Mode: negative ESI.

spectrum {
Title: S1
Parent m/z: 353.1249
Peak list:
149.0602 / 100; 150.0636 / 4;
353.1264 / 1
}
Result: Tentatively C=CCc1ccc(O)c(OC2OC(COC(C)=O)C(O)C(O)C2O)c1 or a related isomer (C17H22O8, [M-H]-). Estimated probability 0.50. Energy setting: 27.5.
Fragment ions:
  149.0602 = C9H9O2-
  353.1264 = C17H21O8- precursor

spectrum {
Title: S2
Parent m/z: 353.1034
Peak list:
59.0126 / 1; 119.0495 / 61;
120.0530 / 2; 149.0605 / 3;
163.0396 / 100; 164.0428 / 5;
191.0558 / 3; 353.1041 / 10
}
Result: Ion C20H17O6-, likely [M-H]- of C20H18O6; structure open. Estimated probability 0.89. Energy setting: 27.5.
Fragment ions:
  119.0495 = C8H7O-
  163.0396 = C9H7O3-
  353.1041 = C20H17O6- precursor
Chance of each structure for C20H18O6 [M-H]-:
  0.17 COc1cc(C=CC(=O)COC(=O)C=Cc2ccc(O)cc2)ccc1O
  0.12 O=C(O)C=Cc1ccccc1OCCOc1ccccc1C=CC(=O)O
  0.04 O=C(O)C=Cc1ccc(OCCOc2ccc(C=CC(=O)O)cc2)cc1
  0.67 not listed

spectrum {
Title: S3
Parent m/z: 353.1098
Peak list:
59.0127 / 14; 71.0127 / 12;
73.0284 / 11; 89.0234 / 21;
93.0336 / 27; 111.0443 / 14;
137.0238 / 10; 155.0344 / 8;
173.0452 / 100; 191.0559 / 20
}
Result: Tentative formulas, best first: C14H17N4O7- (100% of fragment height). Energy setting: 27.5.

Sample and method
Species named by the depositors: Michelia maudiae
Instrument: Q Exactive
Title: Reference metabolome of Michelia maudiae, several tissues, redundant spectra removed
